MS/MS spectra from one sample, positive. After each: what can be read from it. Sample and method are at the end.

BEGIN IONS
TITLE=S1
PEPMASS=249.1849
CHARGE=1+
95.0860 41 C7H11+
107.0859 37 C8H11+
109.0652 33 C7H9O+
119.0859 43 C9H11+
121.1015 32
133.1013 39 C10H13+
147.1171 32 C11H15+
175.1118 34 C12H15O+ loss of C4H10O
189.1272 46 C13H17O+ loss of C3H8O
203.0706 31
217.1224 92
231.1384 38
231.1739 49
249.1854 100 precursor
END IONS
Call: Composition C16H25O2+; not identified further. Estimated probability 1.00. Elutes at 9.1 min.

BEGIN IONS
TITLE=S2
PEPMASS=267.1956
81.0705 47 C6H9+
93.0704 31 C7H9+
95.0860 49 C7H11+
100.0762 100
107.0860 39 C8H11+
109.1016 42 C8H13+
119.0495 40 C8H7O+
119.0858 29 C9H11+
121.1015 35
123.0807 28
133.1013 29 C10H13+
249.1490 36
249.1854 67 C16H25O2+ loss of H2O
267.1956 65 precursor
END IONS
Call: Composition C16H27O3+; not identified further. Estimated probability 0.99. Elutes at 8.8 min.

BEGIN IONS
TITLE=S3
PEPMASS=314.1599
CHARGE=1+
95.0860 43 C7H11+
107.0860 54 C8H11+
109.1015 35 C8H13+
119.0858 65 C9H11+
121.1014 44
133.1013 64 C10H13+
147.1169 44 C11H15+
159.1168 46 C12H15+
163.1119 35 C11H15O+
165.0912 81 C10H13O2+
173.1326 36 C13H17+
180.1145 100 C11H16O2+•
219.1380 95 C14H19O2+ loss of CH5NO4
279.1959 47
END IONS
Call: C15H24NO6+; most likely C15H20O6 as [M+NH4]+. No structure assigned. A better scan would help confirm this. Estimated probability 0.73. Elutes at 9.2 min.

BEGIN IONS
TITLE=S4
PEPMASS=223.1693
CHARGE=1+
81.0705 26 C6H9+
93.0704 21 C7H9+
95.0497 22 C6H7O+
95.0860 28 C7H11+
107.0859 33 C8H11+
109.0652 33 C7H9O+
121.1014 28
123.0807 35
137.0962 24 C9H13O+ loss of C5H10O
149.0235 100
149.0963 23 C10H13O+ loss of C4H10O
205.1225 24
205.1589 27 C14H21O+ loss of H2O
223.1688 44 precursor
END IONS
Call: Composition C14H23O2+; not identified further. Estimated probability 1.00. Elutes at 9.1 min.

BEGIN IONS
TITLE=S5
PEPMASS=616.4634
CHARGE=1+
81.0705 4 C6H9+
89.0606 4
95.0497 4
95.0862 4 C7H11+
97.0654 7 C6H9O+
99.0809 6 C6H11O+
101.0968 4 C6H13O+
107.0859 3
109.1016 3
115.0757 15 C6H11O2+
117.0914 100 C6H13O2+
123.0807 4
175.1330 41 C9H19O3+
233.1747 14 C12H25O4+
END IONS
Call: Tentatively PPG (10), CC(O)COC(C)COC(C)COC(C)COC(C)COC(C)COC(C)COC(C)COC(C)COC(C)CO (C30H62O11, [M+NH4]+). Estimated probability 0.67. Elutes at 9.0 min.
Possible structures for C30H62O11 [M+NH4]+ (probability): PPG (10), CC(O)COC(C)COC(C)COC(C)COC(C)COC(C)COC(C)COC(C)COC(C)COC(C)CO, p=67%; CC(O)COC(C)COC(C)COC(C)COC(C)COCC(C)OCC(C)OCC(C)OCC(C)OCC(C)O, p=7%; other, p=26%

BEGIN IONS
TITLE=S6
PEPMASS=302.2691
81.0706 3 C6H9+
86.0607 3 C4H8NO+
88.0763 4 C4H10NO+
95.0861 3 C7H11+
101.0238 2
102.0554 24 C4H8NO2+
109.1017 3 C8H13+
116.0710 62 C5H10NO2+
221.1898 3 C15H25O+ loss of C2H11NO2
224.2374 3 C15H30N+ loss of C2H6O3
249.1851 6
267.1957 4
284.2584 4 C17H34NO2+ loss of H2O
302.2691 100 precursor
END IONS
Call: Tentatively CCCCCCCCCCCCCNC(C(=O)O)C(C)O or a related isomer (C17H35NO3, [M+H]+). Estimated probability 0.69. Elutes at 9.6 min.
Possible structures for C17H35NO3 [M+H]+ (probability): CCCCCCCCCCCCCNC(C(=O)O)C(C)O, p=69%; other, p=31%

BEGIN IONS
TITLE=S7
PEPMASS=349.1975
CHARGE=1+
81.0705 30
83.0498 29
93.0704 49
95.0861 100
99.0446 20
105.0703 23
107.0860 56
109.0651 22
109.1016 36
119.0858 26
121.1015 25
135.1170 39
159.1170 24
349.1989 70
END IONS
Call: Small ions: 159.1170 C12H15+, 135.1170 C10H15+, 119.0858 C9H11+, 109.1016 C8H13+, 109.0651 C7H9O+, 107.0860 C8H11+, 105.0703 C8H9+, 99.0446 C5H7O2+, 95.0861 C7H11+, 93.0704 C7H9+, 83.0498 C5H7O+, 81.0705 C6H9+. Ranked ion formulas (unconfirmed): C15H29N2O7+ 0.23; C16H33N2O2S2+ 0.09. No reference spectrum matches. Elutes at 9.1 min.

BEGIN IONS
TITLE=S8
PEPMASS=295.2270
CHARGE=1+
81.0705 68 C6H9+
93.0704 42 C7H9+
95.0861 76 C7H11+
107.0860 46 C8H11+
109.1015 68 C8H13+
119.0859 29 C9H11+
121.1015 37
123.1171 33 C9H15+
133.1012 31 C10H13+
135.1169 28 C10H15+
149.1328 27 C11H17+
165.0184 81
277.2158 95
295.2261 100 precursor
END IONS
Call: Composition C18H31O3+; not identified further. Estimated probability 1.00. Elutes at 10.0 min.

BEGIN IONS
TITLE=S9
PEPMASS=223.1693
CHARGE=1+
81.0705 34 C6H9+
93.0704 36 C7H9+
95.0496 100 C6H7O+
95.0860 39 C7H11+
107.0859 42 C8H11+
109.0652 48 C7H9O+
109.1015 29 C8H13+
121.1014 41
123.0807 32
149.0233 51
163.1117 30 C11H15O+ loss of C3H8O
165.1275 64 C11H17O+ loss of C3H6O
205.1223 30
223.1687 62 precursor
END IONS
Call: C14H23O2+; most likely C14H22O2 as [M+H]+. No structure assigned. Estimated probability 0.78. Elutes at 9.4 min.

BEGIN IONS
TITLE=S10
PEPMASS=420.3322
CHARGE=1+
81.0705 15 C6H9+
83.0862 20 C6H11+
89.0603 31
93.0705 18 C7H9+
95.0861 29 C7H11+
97.0654 14 C6H9O+
107.0859 29 C8H11+
109.1016 20 C8H13+
121.1015 27
133.0862 14
135.1170 100 C10H15+
151.0966 49 C6H15O4+
191.1796 28 C14H23+
195.1227 14 C8H19O5+
END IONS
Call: C22H46NO6+; most likely C22H42O6 as [M+NH4]+. No structure assigned. Estimated probability 0.87. Elutes at 9.7 min.

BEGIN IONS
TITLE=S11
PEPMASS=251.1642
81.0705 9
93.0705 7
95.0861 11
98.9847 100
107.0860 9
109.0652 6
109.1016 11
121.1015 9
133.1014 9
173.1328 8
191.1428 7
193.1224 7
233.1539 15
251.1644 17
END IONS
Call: Composition C15H23O3+; not identified further. Much of the strong signal is not assigned to this ion. Elutes at 9.2 min.

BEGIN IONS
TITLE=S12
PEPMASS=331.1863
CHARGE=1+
98.9846 100
107.0859 11 C8H11+
119.0858 19 C9H11+
133.1013 23 C10H13+
159.1169 14 C12H15+
163.1117 12 C11H15O+
165.0910 23 C10H13O2+
173.1325 18 C13H17+
180.1145 58 C11H16O2+•
193.1224 19 C12H17O2+
219.1379 46 C14H19O2+
220.1457 15 C14H20O2+•
233.1535 17
314.1598 14 C15H24NO6+ loss of NH3
END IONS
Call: Tentative composition C15H27N2O6+. Another ion of the same compound would help confirm this. Estimated probability 0.63. Elutes at 9.2 min.

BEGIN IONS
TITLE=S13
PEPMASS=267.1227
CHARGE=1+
81.0706 8 C6H9+
83.0498 7 C5H7O+
93.0704 9 C7H9+
95.0498 7 C6H7O+
95.0861 11 C7H11+
100.0762 24
107.0860 8 C8H11+
109.0652 7 C7H9O+
109.1016 9 C8H13+
113.0601 6 C6H9O2+
119.0495 100 C8H7O+
121.1015 7
249.1488 8
249.1852 12
END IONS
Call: C14H19O5+; most likely C14H18O5 as [M+H]+. No structure assigned. Estimated probability 0.85. Elutes at 8.6 min.

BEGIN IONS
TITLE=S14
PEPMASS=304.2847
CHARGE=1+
85.1018 9 C6H13+
88.0762 7 C4H10NO+
118.0866 4 C5H12NO2+
119.0858 4 C9H11+
122.0814 50 C4H12NO3+
173.1325 9
197.1327 5
215.1432 6
233.1536 8
251.1197 22
256.2634 8 C16H34NO+ loss of CH4O2
269.1301 7
287.1407 5
304.2846 100 precursor
END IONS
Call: Tentative composition C17H38NO3+. Estimated probability 0.65. Elutes at 9.2 min.

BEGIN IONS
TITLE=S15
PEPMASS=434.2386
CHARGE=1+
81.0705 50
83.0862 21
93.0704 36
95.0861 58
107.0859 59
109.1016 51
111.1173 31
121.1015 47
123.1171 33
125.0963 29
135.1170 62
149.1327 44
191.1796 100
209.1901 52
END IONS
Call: Ranked ion formulas (unconfirmed): C20H36NO9+ 0.88. Top candidate: [M+NH4]+ of C20H32O9. If C20H36NO9+: fragments: 209.1901 C14H25O+, 191.1796 C14H23+, 149.1327 C11H17+, 135.1170 C10H15+, 125.0963 C8H13O+, 123.1171 C9H15+, 111.1173 C8H15+, 109.1016 C8H13+, 107.0859 C8H11+, 95.0861 C7H11+, 93.0704 C7H9+, 83.0862 C6H11+, 81.0705 C6H9+. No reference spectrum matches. Elutes at 9.2 min.

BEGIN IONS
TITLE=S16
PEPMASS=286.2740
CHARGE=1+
81.0705 5 C6H9+
95.0860 6 C7H11+
100.0762 64 C5H10NO+
109.1016 5 C8H13+
121.1015 3
123.1172 3 C9H15+
147.1170 4 C11H15+
215.1798 5
226.2526 4 C15H32N+ loss of C2H4O2
233.1897 5
251.2006 24
268.2633 12 C17H34NO+ loss of H2O
269.2114 8
286.2747 100 precursor
END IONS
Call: C17H36NO2+; most likely C17H35NO2 as [M+H]+. No structure assigned. Estimated probability 0.79. Elutes at 9.8 min.

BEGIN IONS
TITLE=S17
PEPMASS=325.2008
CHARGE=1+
81.0705 11 C6H9+
95.0861 17 C7H11+
107.0859 11 C8H11+
109.1015 16 C8H13+
111.0444 8 C6H7O2+
121.1014 12
123.1172 9 C9H15+
195.1016 8 C11H15O3+
209.1173 98 C12H17O3+
237.1121 100 C13H17O4+ loss of C5H12O
269.1384 13 C14H21O5+ loss of C4H8
289.2158 9
307.2266 8
325.1985 10 precursor
END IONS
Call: C18H29O5+; most likely C18H28O5 as [M+H]+. No structure assigned. Estimated probability 0.84. Elutes at 10.0 min.

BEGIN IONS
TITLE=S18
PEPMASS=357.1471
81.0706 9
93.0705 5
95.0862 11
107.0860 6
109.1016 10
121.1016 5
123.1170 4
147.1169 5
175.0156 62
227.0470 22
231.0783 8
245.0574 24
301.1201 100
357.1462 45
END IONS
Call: Small ions: 147.1169 C11H15+, 109.1016 C8H13+, 107.0860 C8H11+, 95.0862 C7H11+, 93.0705 C7H9+, 81.0706 C6H9+. No confident formula. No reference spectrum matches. Elutes at 9.9 min.

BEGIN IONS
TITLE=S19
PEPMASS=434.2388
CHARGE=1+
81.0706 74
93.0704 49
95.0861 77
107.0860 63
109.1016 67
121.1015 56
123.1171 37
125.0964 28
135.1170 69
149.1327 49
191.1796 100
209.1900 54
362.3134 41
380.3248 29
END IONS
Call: Ranked ion formulas (unconfirmed): C20H36NO9+ 0.74. Top candidate: [M+NH4]+ of C20H32O9. If C20H36NO9+: assigned ions: 209.1900 C14H25O+, 191.1796 C14H23+, 149.1327 C11H17+, 135.1170 C10H15+, 125.0964 C8H13O+, 123.1171 C9H15+, 109.1016 C8H13+, 107.0860 C8H11+, 95.0861 C7H11+, 93.0704 C7H9+, 81.0706 C6H9+. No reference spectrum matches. Elutes at 9.4 min.

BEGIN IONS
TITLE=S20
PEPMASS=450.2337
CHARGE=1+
81.0706 39 C6H9+
95.0861 55 C7H11+
97.0653 30 C6H9O+
107.0860 31 C8H11+
109.1017 44 C8H13+
119.0859 26 C9H11+
123.0807 46
133.1013 39 C10H13+
137.0962 40 C9H13O+
141.0911 38 C8H13O2+
147.1170 34 C11H15+
165.1639 31 C12H21+
189.1638 100 C14H21+
207.1745 100 C14H23O+
END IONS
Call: Tentative composition C20H36NO10+. Estimated probability 0.65. Elutes at 9.0 min.

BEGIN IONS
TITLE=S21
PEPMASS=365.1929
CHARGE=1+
81.0706 32 C6H9+
93.0704 29 C7H9+
95.0860 36 C7H11+
97.0654 25 C6H9O+
99.0445 29 C5H7O2+
107.0859 26 C8H11+
109.0651 27 C7H9O+
109.1017 37 C8H13+
113.0601 31 C6H9O2+
121.1015 24
123.0808 35
127.0756 23 C7H11O2+
153.0913 22 C9H13O2+
365.1937 100 precursor
END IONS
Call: Tentative composition C18H30NaO6+. A better scan would help confirm this. Estimated probability 0.81. Elutes at 8.8 min.

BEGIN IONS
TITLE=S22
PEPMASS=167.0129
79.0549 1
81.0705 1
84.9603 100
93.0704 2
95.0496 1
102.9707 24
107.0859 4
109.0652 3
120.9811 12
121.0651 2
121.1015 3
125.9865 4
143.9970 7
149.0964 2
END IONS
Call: Likely inorganic or metal-containing ion. Estimated probability 0.80. Elutes at 8.8 min.

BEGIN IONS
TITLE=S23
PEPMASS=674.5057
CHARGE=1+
81.0705 12 C6H9+
89.0603 17 C4H9O2+
93.0705 11 C7H9+
95.0860 11 C7H11+
97.0654 15 C6H9O+
99.0809 11 C6H11O+
105.0704 19 C8H9+
107.0859 13 C8H11+
115.0758 30 C6H11O2+
117.0914 100 C6H13O2+
119.0497 11 C8H7O+
123.0809 11
175.1332 46 C9H19O3+
233.1746 18 C12H25O4+
END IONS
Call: Tentatively PPG (11), CC(O)COC(C)COC(C)COC(C)COC(C)COC(C)COC(C)COC(C)COC(C)COC(C)COC(C)CO (C33H68O12, [M+NH4]+). Class: Organooxygen compounds. Estimated probability 0.66. Elutes at 9.6 min.
Possible structures for C33H68O12 [M+NH4]+ (probability): PPG (11), CC(O)COC(C)COC(C)COC(C)COC(C)COC(C)COC(C)COC(C)COC(C)COC(C)COC(C)CO, p=66%; other, p=34%

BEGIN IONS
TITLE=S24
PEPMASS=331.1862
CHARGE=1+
95.0860 12 C7H11+
98.9847 100
107.0860 11 C8H11+
119.0859 17 C9H11+
121.1014 10
133.1013 21 C10H13+
173.1326 18 C13H17+
175.1119 12 C12H15O+
176.9892 10
180.1145 19 C11H16O2+•
193.1226 15 C12H17O2+
219.1380 15 C14H19O2+
233.1537 25
331.1884 19 precursor
END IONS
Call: Tentative composition C15H27N2O6+. Another ion of the same compound would help confirm this. Estimated probability 0.62. Elutes at 9.3 min.

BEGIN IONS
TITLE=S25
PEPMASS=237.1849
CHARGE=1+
81.0705 59 C6H9+
93.0704 49 C7H9+
95.0861 71 C7H11+
107.0860 56 C8H11+
109.1016 53 C8H13+
119.0494 84 C8H7O+
121.1014 63
123.0808 55
137.0963 50 C9H13O+
159.1169 57 C12H15+ loss of C3H10O2
161.1327 55 C12H17+ loss of C3H8O2
219.1384 72
219.1741 65 C15H23O+ loss of H2O
237.1855 100 precursor
END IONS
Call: C15H25O2+; most likely C15H24O2 as [M+H]+. No structure assigned. Estimated probability 0.83. Elutes at 9.5 min.

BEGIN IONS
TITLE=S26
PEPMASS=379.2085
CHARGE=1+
81.0706 58 C6H9+
85.0654 32 C5H9O+
93.0705 41 C7H9+
95.0861 62 C7H11+
97.0653 34 C6H9O+
99.0446 54 C5H7O2+
101.0602 59 C5H9O2+
107.0860 49 C8H11+
109.0654 32 C7H9O+
109.1015 47 C8H13+
111.0807 34 C7H11O+
121.1015 43
123.0806 35
379.2092 100 precursor
END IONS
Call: Tentative composition C19H32NaO6+. Another ion of the same compound would help confirm this. Estimated probability 0.85. Elutes at 9.5 min.

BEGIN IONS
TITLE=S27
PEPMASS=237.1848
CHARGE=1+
81.0705 28 C6H9+
95.0861 37 C7H11+
107.0860 28 C8H11+
109.1016 25 C8H13+
119.0495 90 C8H7O+
121.1015 30
135.0443 100
159.1171 27 C12H15+ loss of C3H10O2
163.0390 27
163.0754 25
191.0704 36
201.1639 29 C15H21+ loss of 2 H2O
219.1743 30 C15H23O+ loss of H2O
237.1855 55 precursor
END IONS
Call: C15H25O2+; most likely C15H24O2 as [M+H]+. No structure assigned. Estimated probability 0.84. Elutes at 9.3 min.

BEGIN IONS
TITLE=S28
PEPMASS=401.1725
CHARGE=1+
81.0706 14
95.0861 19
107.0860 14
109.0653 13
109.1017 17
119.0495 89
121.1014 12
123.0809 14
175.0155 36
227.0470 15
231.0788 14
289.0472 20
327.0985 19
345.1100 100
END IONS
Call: Losses from the precursor: C4H8 to 345.1100. Small ions: 109.1017 C8H13+, 109.0653 C7H9O+, 107.0860 C8H11+, 95.0861 C7H11+, 81.0706 C6H9+. Ranked ion formulas (unconfirmed): C19H30O7P+ 0.43; C24H26NaO4+ 0.10. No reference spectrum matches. Elutes at 9.6 min.

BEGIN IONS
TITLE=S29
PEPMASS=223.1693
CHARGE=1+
81.0705 16 C6H9+
93.0705 14 C7H9+
95.0861 20 C7H11+
107.0860 19 C8H11+
109.0652 16 C7H9O+
121.1015 18
123.0807 16
147.1169 16 C11H15+ loss of C3H8O2
149.0235 100
163.1118 14 C11H15O+ loss of C3H8O
165.1274 15 C11H17O+ loss of C3H6O
177.0548 23
205.1587 16 C14H21O+ loss of H2O
223.1689 29 precursor
END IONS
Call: Composition C14H23O2+; not identified further. Estimated probability 1.00. Elutes at 9.0 min.

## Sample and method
Source given for the study: Lingulodinium
Mass spectrometer: Q Exactive
Sample metadata: setting: coastal pier, red tide bloom; material: sea spray aerosol (PPL extracted); method: positive mode
Dataset: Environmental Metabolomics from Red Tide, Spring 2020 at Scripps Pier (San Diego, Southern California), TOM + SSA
